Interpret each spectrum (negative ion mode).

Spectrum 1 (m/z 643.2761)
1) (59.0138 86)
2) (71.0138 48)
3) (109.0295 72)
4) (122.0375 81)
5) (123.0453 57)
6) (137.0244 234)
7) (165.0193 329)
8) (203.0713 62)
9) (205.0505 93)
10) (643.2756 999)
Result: Likely formula C34H44O12 ([M-H]-, ion C34H43O12-). Collision energy 27.5.
Peak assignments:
  m/z 643.2756 C34H43O12- (precursor)
  m/z 205.0505 C11H9O4-
  m/z 203.0713 C12H11O3-
  m/z 165.0193 C8H5O4-
  m/z 137.0244 C7H5O3-
  m/z 123.0453 C7H7O2-
  m/z 122.0375 C7H6O2-•
  m/z 109.0295 C6H5O2-
  m/z 71.0138 C3H3O2-
  m/z 59.0138 C2H3O2-

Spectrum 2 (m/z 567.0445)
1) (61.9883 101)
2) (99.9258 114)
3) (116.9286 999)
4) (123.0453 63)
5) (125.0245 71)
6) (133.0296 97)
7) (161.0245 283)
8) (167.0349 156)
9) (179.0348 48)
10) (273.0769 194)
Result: Low-mass fragments fit 125.0245 C6H5O3-, 123.0453 C7H7O2-. No confident formula. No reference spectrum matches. Collision energy 27.5.

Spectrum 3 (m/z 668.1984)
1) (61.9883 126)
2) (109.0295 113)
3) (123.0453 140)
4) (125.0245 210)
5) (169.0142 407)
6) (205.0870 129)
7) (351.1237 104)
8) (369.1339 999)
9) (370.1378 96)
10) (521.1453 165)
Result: Tentative formulas, best first: C33H34NO14- (score 0.81, explains 92%). Under C33H34NO14-: fragment formulas: 521.1453 C28H25O10-, 369.1339 C21H21O6-, 351.1237 C21H19O5-, 205.0870 C12H13O3-, 169.0142 C7H5O5-, 125.0245 C6H5O3-, 123.0453 C7H7O2-, 109.0295 C6H5O2-. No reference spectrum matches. Collision energy 27.5.

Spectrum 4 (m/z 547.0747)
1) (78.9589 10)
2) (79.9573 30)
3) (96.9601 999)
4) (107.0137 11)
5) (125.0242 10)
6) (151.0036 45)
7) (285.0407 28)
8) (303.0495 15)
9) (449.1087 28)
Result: Tentative formulas, best first: C21H23O15S- (score 0.12, explains 95%). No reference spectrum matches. Collision energy 27.5.

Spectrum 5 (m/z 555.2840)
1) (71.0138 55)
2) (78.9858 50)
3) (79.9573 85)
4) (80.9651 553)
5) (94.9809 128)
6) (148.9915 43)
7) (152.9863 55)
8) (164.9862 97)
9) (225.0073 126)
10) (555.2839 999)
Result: A weak lead: SQMG 16:0, C25H48O11S, [M-H]-. Collision energy 27.5.
Peak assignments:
  m/z 555.2839 C25H47O11S- (precursor)
  m/z 225.0073 C6H9O7S-
  m/z 164.9862 C4H5O5S-
  m/z 152.9863 C3H5O5S-
  m/z 148.9915 C4H5O4S-
  m/z 94.9809 CH3O3S-
  m/z 80.9651 HO3S-
  m/z 78.9858 CH3O2S-
  m/z 71.0138 C3H3O2-

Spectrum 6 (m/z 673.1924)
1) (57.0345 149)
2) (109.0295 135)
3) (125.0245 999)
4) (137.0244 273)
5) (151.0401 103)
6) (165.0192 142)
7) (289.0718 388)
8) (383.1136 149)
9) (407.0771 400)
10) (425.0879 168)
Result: Likely formula C36H34O13 ([M-H]-, ion C36H33O13-). Collision energy 27.5.
Peak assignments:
  m/z 425.0879 C22H17O9-
  m/z 407.0771 C22H15O8-
  m/z 383.1136 C21H19O7-
  m/z 289.0718 C15H13O6-
  m/z 165.0192 C8H5O4-
  m/z 151.0401 C8H7O3-
  m/z 137.0244 C7H5O3-
  m/z 125.0245 C6H5O3-
  m/z 109.0295 C6H5O2-
  m/z 57.0345 C3H5O-

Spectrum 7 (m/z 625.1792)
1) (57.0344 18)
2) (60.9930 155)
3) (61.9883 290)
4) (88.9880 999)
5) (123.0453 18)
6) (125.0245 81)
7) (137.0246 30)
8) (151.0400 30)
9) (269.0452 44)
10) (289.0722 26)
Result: Ion formula probably C28H33O16-. Collision energy 27.5.
Peak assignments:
  m/z 269.0452 C15H9O5-
  m/z 125.0245 C6H5O3-
  m/z 88.9880 C2HO4-
  m/z 60.9930 CHO3-

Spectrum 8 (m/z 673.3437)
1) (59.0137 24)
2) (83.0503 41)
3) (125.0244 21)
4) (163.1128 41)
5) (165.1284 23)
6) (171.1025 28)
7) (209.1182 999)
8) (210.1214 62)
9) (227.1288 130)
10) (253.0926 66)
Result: Likely the lipid MGDG 24:4;O4 (C33H54O14, [M-H]-). Collision energy 27.5.
Peak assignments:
  m/z 253.0926 C9H17O8-
  m/z 227.1288 C12H19O4-
  m/z 209.1182 C12H17O3-
  m/z 163.1128 C11H15O-
  m/z 83.0503 C5H7O-

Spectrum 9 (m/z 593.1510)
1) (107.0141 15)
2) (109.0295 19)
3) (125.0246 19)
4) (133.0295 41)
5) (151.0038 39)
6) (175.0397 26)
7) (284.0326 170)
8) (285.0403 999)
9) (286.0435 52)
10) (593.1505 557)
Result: [M-H]- of C27H30O15; a weak lead is Veronicastroside, CC1OC(OC2C(Oc3cc(O)c4c(=O)cc(-c5ccc(O)c(O)c5)oc4c3)OC(CO)C(O)C2O)C(O)C(O)C1O or something close to it. Collision energy 27.5.
Peak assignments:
  m/z 593.1505 C27H29O15- (precursor)
  m/z 285.0403 C15H9O6-
  m/z 284.0326 C15H8O6-•
  m/z 133.0295 C8H5O2-
Chance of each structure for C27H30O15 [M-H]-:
  Veronicastroside, CC1OC(OC2C(Oc3cc(O)c4c(=O)cc(-c5ccc(O)c(O)c5)oc4c3)OC(CO)C(O)C2O)C(O)C(O)C1O, p=0.58
  other, p=0.42

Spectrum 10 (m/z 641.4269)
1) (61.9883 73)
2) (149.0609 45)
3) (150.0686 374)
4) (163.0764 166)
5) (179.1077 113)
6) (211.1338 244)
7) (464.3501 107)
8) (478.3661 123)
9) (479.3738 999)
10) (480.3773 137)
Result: Ion formula probably C35H61O10-. Collision energy 27.5.
Peak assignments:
  m/z 479.3738 C29H51O5-
  m/z 478.3661 C29H50O5-•
  m/z 464.3501 C28H48O5-•
  m/z 211.1338 C12H19O3-
  m/z 179.1077 C11H15O2-
  m/z 163.0764 C10H11O2-
  m/z 150.0686 C9H10O2-•
  m/z 149.0609 C9H9O2-

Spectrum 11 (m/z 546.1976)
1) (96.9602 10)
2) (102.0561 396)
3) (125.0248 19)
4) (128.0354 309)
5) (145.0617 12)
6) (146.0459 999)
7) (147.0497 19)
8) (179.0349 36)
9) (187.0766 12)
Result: Ion formula probably C27H32NO11-. Collision energy 27.5.
Peak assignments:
  m/z 146.0459 C5H8NO4-
  m/z 128.0354 C5H6NO3-
  m/z 102.0561 C4H8NO2-

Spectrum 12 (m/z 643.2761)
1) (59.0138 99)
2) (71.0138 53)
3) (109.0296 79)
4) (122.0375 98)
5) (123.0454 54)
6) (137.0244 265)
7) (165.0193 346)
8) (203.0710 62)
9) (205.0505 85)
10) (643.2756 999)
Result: Likely formula C34H44O12 ([M-H]-, ion C34H43O12-). Collision energy 27.5.
Peak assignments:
  m/z 643.2756 C34H43O12- (precursor)
  m/z 205.0505 C11H9O4-
  m/z 203.0710 C12H11O3-
  m/z 165.0193 C8H5O4-
  m/z 137.0244 C7H5O3-
  m/z 123.0454 C7H7O2-
  m/z 122.0375 C7H6O2-•
  m/z 109.0296 C6H5O2-
  m/z 71.0138 C3H3O2-
  m/z 59.0138 C2H3O2-

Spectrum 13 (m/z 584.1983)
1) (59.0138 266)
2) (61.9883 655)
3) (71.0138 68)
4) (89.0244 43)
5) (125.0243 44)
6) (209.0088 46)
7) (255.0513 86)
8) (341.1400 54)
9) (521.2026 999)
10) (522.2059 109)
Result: Low-mass fragments fit 71.0138 C3H3O2-, 59.0138 C2H3O2-. No confident formula. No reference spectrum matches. Collision energy 27.5.

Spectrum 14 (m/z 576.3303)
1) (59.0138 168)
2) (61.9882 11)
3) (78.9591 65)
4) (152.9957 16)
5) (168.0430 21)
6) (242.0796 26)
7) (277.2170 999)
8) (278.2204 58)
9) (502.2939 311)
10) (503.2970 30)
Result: Likely formula C26H48NO7P ([M+CH3COO]-, ion C28H51NO9P-). Collision energy 27.5.
Peak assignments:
  m/z 502.2939 C25H45NO7P-
  m/z 277.2170 C18H29O2-
  m/z 78.9591 O3P-
  m/z 59.0138 C2H3O2-

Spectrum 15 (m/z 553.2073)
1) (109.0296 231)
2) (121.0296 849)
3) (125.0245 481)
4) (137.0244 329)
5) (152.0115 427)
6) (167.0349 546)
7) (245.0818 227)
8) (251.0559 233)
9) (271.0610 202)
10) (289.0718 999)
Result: Tentative formulas, best first: C30H33O10- (score 0.86, explains 97%). Top candidate: [M-H]- of C30H34O10. Under C30H33O10-: fragments: 289.0718 C15H13O6-, 271.0610 C15H11O5-, 251.0559 C12H11O6-, 245.0818 C14H13O4-, 167.0349 C8H7O4-, 137.0244 C7H5O3-, 125.0245 C6H5O3-, 121.0296 C7H5O2-, 109.0296 C6H5O2-. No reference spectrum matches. Collision energy 27.5.

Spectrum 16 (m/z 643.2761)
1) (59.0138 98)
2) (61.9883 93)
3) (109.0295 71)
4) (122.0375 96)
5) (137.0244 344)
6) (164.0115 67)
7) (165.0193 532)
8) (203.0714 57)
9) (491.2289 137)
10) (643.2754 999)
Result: Ion formula probably C34H43O12-. Collision energy 27.5.
Peak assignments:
  m/z 643.2754 C34H43O12- (precursor)
  m/z 491.2289 C26H35O9-
  m/z 203.0714 C12H11O3-
  m/z 165.0193 C8H5O4-
  m/z 137.0244 C7H5O3-
  m/z 122.0375 C7H6O2-•
  m/z 109.0295 C6H5O2-
  m/z 59.0138 C2H3O2-

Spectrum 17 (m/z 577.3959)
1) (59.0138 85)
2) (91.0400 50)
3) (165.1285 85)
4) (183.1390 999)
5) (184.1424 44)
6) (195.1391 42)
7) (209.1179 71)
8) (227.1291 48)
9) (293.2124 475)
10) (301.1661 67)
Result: Tentative formulas, best first: C30H57O10- (score 0.88, explains 85%). Under C30H57O10-: fragment formulas: 301.1661 C15H25O6-, 293.2124 C18H29O3-, 227.1291 C12H19O4-, 209.1179 C12H17O3-, 195.1391 C12H19O2-, 183.1390 C11H19O2-, 165.1285 C11H17O-, 91.0400 C3H7O3-, 59.0138 C2H3O2-. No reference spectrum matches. Collision energy 27.5.

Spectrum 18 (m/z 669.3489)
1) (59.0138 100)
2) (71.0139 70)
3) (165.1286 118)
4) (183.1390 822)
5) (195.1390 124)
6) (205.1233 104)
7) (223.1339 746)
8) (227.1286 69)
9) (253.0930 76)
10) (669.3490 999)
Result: A weak lead: MGDG 25:5;O3, C34H54O13, [M-H]-. Collision energy 27.5.
Peak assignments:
  m/z 669.3490 C34H53O13- (precursor)
  m/z 253.0930 C9H17O8-
  m/z 227.1286 C12H19O4-
  m/z 223.1339 C13H19O3-
  m/z 205.1233 C13H17O2-
  m/z 195.1390 C12H19O2-
  m/z 183.1390 C11H19O2-
  m/z 165.1286 C11H17O-
  m/z 71.0139 C3H3O2-
  m/z 59.0138 C2H3O2-

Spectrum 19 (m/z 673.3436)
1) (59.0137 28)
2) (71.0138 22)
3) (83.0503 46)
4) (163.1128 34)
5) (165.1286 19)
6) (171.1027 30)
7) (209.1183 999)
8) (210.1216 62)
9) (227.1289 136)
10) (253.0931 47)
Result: Likely the lipid MGDG 24:4;O4 (C33H54O14, [M-H]-). Collision energy 27.5.
Peak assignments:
  m/z 253.0931 C9H17O8-
  m/z 227.1289 C12H19O4-
  m/z 209.1183 C12H17O3-
  m/z 83.0503 C5H7O-

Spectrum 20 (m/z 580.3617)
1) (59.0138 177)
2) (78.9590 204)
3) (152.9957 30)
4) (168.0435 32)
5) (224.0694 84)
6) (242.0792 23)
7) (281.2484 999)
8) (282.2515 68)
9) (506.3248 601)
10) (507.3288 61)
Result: A weak lead: LPC 18:1, C26H52NO7P, [M+CH3COO]-. Collision energy 27.5.
Peak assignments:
  m/z 506.3248 C25H49NO7P-
  m/z 281.2484 C18H33O2-
  m/z 224.0694 C7H15NO5P-
  m/z 78.9590 O3P-
  m/z 59.0138 C2H3O2-

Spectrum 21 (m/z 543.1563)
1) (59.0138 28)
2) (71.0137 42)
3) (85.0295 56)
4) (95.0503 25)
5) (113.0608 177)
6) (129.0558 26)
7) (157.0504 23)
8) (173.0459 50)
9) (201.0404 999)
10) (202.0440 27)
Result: Likely formula C20H32O17 ([M-H]-, ion C20H31O17-). Collision energy 27.5.
Peak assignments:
  m/z 201.0404 C8H9O6-
  m/z 173.0459 C7H9O5-
  m/z 113.0608 C6H9O2-
  m/z 85.0295 C4H5O2-
  m/z 71.0137 C3H3O2-

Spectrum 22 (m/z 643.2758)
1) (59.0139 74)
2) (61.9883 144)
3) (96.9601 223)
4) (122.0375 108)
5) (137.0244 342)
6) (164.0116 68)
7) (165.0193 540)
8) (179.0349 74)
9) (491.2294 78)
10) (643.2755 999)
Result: Ion formula probably C34H43O12-. Collision energy 27.5.
Peak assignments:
  m/z 643.2755 C34H43O12- (precursor)
  m/z 491.2294 C26H35O9-
  m/z 179.0349 C9H7O4-
  m/z 165.0193 C8H5O4-
  m/z 137.0244 C7H5O3-
  m/z 122.0375 C7H6O2-•
  m/z 59.0139 C2H3O2-

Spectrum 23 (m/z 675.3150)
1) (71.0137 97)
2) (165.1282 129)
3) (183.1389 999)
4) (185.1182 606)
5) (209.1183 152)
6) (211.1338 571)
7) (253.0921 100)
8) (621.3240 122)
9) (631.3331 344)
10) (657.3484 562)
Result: Low-mass fragments fit 71.0137 C3H3O2-. No confident formula. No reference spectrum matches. Collision energy 27.5.

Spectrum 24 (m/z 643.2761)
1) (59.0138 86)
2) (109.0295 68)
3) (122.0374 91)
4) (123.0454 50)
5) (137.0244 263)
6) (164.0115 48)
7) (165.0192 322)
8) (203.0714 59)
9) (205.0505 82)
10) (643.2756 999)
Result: Likely formula C34H44O12 ([M-H]-, ion C34H43O12-). Collision energy 27.5.
Peak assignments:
  m/z 643.2756 C34H43O12- (precursor)
  m/z 205.0505 C11H9O4-
  m/z 203.0714 C12H11O3-
  m/z 165.0192 C8H5O4-
  m/z 137.0244 C7H5O3-
  m/z 123.0454 C7H7O2-
  m/z 122.0374 C7H6O2-•
  m/z 109.0295 C6H5O2-
  m/z 59.0138 C2H3O2-

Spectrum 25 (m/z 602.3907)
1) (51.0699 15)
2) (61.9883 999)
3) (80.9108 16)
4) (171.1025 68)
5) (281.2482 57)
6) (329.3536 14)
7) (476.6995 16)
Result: Tentative formulas, best first: C31H56NO10- (score 0.85, explains 75%). Under C31H56NO10-: peaks explained: 281.2482 C18H33O2-, 171.1025 C9H15O3-. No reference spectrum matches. Collision energy 27.5.

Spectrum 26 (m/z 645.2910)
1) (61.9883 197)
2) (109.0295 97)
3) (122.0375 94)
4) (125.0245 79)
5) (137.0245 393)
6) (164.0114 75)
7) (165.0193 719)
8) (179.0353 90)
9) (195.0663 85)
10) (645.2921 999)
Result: Low-mass fragments fit 125.0245 C6H5O3-, 109.0295 C6H5O2-. No confident formula. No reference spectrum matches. Collision energy 27.5.

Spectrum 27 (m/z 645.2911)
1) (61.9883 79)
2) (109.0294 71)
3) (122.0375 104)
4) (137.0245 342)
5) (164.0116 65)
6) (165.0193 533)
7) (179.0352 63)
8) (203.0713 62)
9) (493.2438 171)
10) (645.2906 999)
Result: Tentative formulas, best first: C34H45O12- (score 0.76, explains 91%). Under C34H45O12-: fragment formulas: 493.2438 C26H37O9-, 203.0713 C12H11O3-, 179.0352 C9H7O4-, 165.0193 C8H5O4-, 137.0245 C7H5O3-, 109.0294 C6H5O2-. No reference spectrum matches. Collision energy 27.5.

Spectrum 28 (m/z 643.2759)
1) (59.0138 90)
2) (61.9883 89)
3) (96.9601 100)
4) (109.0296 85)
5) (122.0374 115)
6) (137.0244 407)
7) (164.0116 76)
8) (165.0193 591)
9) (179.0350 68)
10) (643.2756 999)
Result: Ion formula probably C34H43O12-. Collision energy 27.5.
Peak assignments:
  m/z 643.2756 C34H43O12- (precursor)
  m/z 179.0350 C9H7O4-
  m/z 165.0193 C8H5O4-
  m/z 137.0244 C7H5O3-
  m/z 122.0374 C7H6O2-•
  m/z 109.0296 C6H5O2-
  m/z 59.0138 C2H3O2-

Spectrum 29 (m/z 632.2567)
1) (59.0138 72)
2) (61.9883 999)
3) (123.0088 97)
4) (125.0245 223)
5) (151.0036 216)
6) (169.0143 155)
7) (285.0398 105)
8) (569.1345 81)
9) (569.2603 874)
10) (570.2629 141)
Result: Low-mass fragments fit 125.0245 C6H5O3-, 59.0138 C2H3O2-. No confident formula. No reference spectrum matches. Collision energy 27.5.

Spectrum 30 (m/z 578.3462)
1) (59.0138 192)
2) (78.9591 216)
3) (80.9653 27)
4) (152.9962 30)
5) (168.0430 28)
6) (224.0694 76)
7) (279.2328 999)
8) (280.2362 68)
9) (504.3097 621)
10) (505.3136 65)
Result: A weak lead: LPC 18:2, C26H50NO7P, [M+CH3COO]-. Collision energy 27.5.
Peak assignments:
  m/z 504.3097 C25H47NO7P-
  m/z 279.2328 C18H31O2-
  m/z 224.0694 C7H15NO5P-
  m/z 78.9591 O3P-
  m/z 59.0138 C2H3O2-

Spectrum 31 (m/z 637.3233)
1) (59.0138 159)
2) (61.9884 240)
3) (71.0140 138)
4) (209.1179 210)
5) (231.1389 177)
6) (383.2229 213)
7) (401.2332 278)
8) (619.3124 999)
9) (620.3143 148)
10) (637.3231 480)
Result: Ion formula probably C33H49O12-. Collision energy 27.5.
Peak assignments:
  m/z 637.3231 C33H49O12- (precursor)
  m/z 619.3124 C33H47O11-
  m/z 401.2332 C24H33O5-
  m/z 383.2229 C24H31O4-
  m/z 231.1389 C15H19O2-
  m/z 209.1179 C12H17O3-
  m/z 71.0140 C3H3O2-
  m/z 59.0138 C2H3O2-

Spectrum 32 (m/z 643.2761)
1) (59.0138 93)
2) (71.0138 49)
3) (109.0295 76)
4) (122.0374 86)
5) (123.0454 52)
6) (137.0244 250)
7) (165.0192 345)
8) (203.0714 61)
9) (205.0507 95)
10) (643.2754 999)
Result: Ion formula probably C34H43O12-. Collision energy 27.5.
Peak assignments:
  m/z 643.2754 C34H43O12- (precursor)
  m/z 205.0507 C11H9O4-
  m/z 203.0714 C12H11O3-
  m/z 165.0192 C8H5O4-
  m/z 137.0244 C7H5O3-
  m/z 123.0454 C7H7O2-
  m/z 122.0374 C7H6O2-•
  m/z 109.0295 C6H5O2-
  m/z 71.0138 C3H3O2-
  m/z 59.0138 C2H3O2-

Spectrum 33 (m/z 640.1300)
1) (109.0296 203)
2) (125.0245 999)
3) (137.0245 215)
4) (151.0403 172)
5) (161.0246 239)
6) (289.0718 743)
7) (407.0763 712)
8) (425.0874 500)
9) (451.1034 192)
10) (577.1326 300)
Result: Ion formula probably C30H26NO15-. Collision energy 27.5.
Peak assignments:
  m/z 451.1034 C24H19O9-
  m/z 425.0874 C22H17O9-
  m/z 289.0718 C15H13O6-
  m/z 161.0246 C9H5O3-
  m/z 151.0403 C8H7O3-
  m/z 137.0245 C7H5O3-
  m/z 125.0245 C6H5O3-
  m/z 109.0296 C6H5O2-

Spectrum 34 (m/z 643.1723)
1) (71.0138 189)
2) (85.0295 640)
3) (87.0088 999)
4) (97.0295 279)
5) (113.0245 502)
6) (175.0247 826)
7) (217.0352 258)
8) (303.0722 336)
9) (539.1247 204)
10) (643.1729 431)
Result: [M-H]- of C24H36O20; a weak lead is CC1OC(O)C(OC2OC(C(=O)O)C(OC3OC(C)C(O)C(O)C3OC3OC(C(=O)O)=CC(O)C3O)C(O)C2O)C(O)C1O or something close to it. Likely class: Organooxygen compounds. Collision energy 27.5.
Peak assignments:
  m/z 643.1729 C24H35O20- (precursor)
  m/z 539.1247 C20H27O17-
  m/z 303.0722 C12H15O9-
  m/z 217.0352 C8H9O7-
  m/z 175.0247 C6H7O6-
  m/z 113.0245 C5H5O3-
  m/z 97.0295 C5H5O2-
  m/z 87.0088 C3H3O3-
  m/z 85.0295 C4H5O2-
  m/z 71.0138 C3H3O2-
Chance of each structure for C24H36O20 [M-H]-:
  CC1OC(O)C(OC2OC(C(=O)O)C(OC3OC(C)C(O)C(O)C3OC3OC(C(=O)O)=CC(O)C3O)C(O)C2O)C(O)C1O, p=0.34
  other, p=0.66

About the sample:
Study organism: Saraca dives
Mass spectrometer: Q Exactive
Project: Reference metabolome of Saraca dives, several tissues, redundant spectra removed
